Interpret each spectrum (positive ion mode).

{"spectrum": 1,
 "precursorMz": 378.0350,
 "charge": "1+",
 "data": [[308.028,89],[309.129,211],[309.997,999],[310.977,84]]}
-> Likely inorganic or metal-containing ion. This scan alone may not settle the call. Elutes at 1575 s. Energy setting: 35.

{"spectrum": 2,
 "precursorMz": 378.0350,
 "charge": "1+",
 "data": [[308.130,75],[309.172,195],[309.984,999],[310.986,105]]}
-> Likely inorganic or metal-containing ion. This scan alone may not settle the call. Elutes at 1576 s. Energy setting: 35.

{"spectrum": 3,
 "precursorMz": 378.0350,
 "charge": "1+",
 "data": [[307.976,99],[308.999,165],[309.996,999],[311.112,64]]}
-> Likely inorganic or metal-containing ion. This scan alone may not settle the call. Elutes at 1578 s. Energy setting: 35.

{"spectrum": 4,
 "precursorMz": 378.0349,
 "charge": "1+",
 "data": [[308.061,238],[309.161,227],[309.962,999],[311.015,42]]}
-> Likely inorganic or metal-containing ion. This scan alone may not settle the call. Elutes at 1580 s. Energy setting: 35.

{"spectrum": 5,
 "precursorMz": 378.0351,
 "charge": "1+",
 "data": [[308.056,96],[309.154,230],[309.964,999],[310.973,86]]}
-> Likely inorganic or metal-containing ion. This scan alone may not settle the call. Elutes at 1582 s. Energy setting: 35.

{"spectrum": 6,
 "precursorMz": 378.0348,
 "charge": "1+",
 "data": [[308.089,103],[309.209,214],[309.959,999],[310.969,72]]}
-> Likely inorganic or metal-containing ion. Elutes at 1583 s. Energy setting: 35.

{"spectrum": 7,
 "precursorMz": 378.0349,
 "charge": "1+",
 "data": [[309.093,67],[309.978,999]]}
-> Likely inorganic or metal-containing ion. This scan alone may not settle the call. Elutes at 1585 s. Energy setting: 35.

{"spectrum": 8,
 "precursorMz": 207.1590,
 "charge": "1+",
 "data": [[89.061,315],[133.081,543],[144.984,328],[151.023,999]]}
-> Best ion formula, uncertain: C10H23O4+. The call may need more than this one scan. Much of the strong signal is not assigned to this ion. Elutes at 1588 s. Energy setting: 35.

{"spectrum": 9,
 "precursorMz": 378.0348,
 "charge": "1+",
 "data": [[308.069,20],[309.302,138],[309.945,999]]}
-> Likely inorganic or metal-containing ion. This scan alone may not settle the call. Elutes at 1594 s. Energy setting: 35.

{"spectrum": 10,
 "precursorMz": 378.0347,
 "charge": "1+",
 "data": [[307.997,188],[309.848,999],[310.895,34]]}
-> Likely inorganic or metal-containing ion. This scan alone may not settle the call. Elutes at 1597 s. Energy setting: 35.

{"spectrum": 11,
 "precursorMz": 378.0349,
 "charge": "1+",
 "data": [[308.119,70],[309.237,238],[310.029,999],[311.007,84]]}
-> Likely inorganic or metal-containing ion. This scan alone may not settle the call. Elutes at 1599 s. Energy setting: 35.

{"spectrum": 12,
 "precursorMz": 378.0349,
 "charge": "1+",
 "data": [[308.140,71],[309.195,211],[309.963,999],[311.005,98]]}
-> Likely inorganic or metal-containing ion. This scan alone may not settle the call. Elutes at 1601 s. Energy setting: 35.

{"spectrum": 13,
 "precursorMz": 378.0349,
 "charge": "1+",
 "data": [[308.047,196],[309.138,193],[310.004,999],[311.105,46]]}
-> Likely inorganic or metal-containing ion. This scan alone may not settle the call. Elutes at 1603 s. Energy setting: 35.

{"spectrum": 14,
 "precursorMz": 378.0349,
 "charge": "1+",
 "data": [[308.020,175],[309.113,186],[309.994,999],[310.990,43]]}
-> Likely inorganic or metal-containing ion. This scan alone may not settle the call. Elutes at 1604 s. Energy setting: 35.

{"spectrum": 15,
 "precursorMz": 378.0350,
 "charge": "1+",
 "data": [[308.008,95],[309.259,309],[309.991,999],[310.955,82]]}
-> Likely inorganic or metal-containing ion. This scan alone may not settle the call. Elutes at 1606 s. Energy setting: 35.

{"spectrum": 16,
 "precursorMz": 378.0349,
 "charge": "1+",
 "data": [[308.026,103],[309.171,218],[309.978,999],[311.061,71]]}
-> Likely inorganic or metal-containing ion. This scan alone may not settle the call. Elutes at 1608 s. Energy setting: 35.

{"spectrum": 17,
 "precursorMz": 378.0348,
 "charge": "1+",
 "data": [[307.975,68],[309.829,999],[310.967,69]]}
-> Likely inorganic or metal-containing ion. Elutes at 1610 s. Energy setting: 35.

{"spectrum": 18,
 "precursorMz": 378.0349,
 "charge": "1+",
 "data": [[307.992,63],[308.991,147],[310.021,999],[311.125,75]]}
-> Likely inorganic or metal-containing ion. This scan alone may not settle the call. Elutes at 1612 s. Energy setting: 35.

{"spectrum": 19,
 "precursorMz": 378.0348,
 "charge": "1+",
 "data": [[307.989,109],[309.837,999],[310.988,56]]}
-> Likely inorganic or metal-containing ion. This scan alone may not settle the call. Elutes at 1613 s. Energy setting: 35.

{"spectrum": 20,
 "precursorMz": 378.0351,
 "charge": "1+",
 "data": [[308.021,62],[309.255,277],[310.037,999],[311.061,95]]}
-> Likely inorganic or metal-containing ion. This scan alone may not settle the call. Elutes at 1615 s. Energy setting: 35.

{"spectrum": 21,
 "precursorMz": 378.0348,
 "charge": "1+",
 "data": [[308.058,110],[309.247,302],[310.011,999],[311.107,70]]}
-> Likely inorganic or metal-containing ion. This scan alone may not settle the call. Elutes at 1617 s. Energy setting: 35.

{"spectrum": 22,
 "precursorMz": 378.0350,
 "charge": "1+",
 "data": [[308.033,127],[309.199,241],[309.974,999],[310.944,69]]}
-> Likely inorganic or metal-containing ion. This scan alone may not settle the call. Elutes at 1619 s. Energy setting: 35.

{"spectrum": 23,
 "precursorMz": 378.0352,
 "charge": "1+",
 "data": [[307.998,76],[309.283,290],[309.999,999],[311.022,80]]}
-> Likely inorganic or metal-containing ion. This scan alone may not settle the call. Elutes at 1621 s. Energy setting: 35.

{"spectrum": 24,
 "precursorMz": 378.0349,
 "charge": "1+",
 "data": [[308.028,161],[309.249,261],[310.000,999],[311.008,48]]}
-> Likely inorganic or metal-containing ion. This scan alone may not settle the call. Elutes at 1623 s. Energy setting: 35.

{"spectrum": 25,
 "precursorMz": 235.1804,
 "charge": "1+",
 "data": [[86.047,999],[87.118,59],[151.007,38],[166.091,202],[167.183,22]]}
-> Best ion formula, uncertain: C14H23N2O+. Elutes at 1623 s. Energy setting: 35.
Peak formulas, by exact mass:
  87.118 C6H15+

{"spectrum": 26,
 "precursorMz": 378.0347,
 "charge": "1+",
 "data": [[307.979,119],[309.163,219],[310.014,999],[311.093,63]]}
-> Likely inorganic or metal-containing ion. This scan alone may not settle the call. Elutes at 1625 s. Energy setting: 35.

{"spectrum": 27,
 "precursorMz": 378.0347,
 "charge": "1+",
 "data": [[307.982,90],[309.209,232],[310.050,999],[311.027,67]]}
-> Likely inorganic or metal-containing ion. This scan alone may not settle the call. Elutes at 1627 s. Energy setting: 35.

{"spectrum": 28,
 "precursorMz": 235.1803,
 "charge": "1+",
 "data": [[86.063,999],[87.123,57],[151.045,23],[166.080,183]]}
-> Best ion formula, uncertain: C14H23N2O+. Much of the strong signal is not assigned to this ion. Elutes at 1627 s. Energy setting: 35.

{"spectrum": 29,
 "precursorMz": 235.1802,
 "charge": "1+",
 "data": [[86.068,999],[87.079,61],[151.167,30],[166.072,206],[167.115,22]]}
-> Best ion formula, uncertain: C14H23N2O+. Much of the strong signal is not assigned to this ion. Elutes at 1629 s. Energy setting: 35.

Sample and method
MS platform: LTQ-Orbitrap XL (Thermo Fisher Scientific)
Sample metadata: blank or medium control
Dataset: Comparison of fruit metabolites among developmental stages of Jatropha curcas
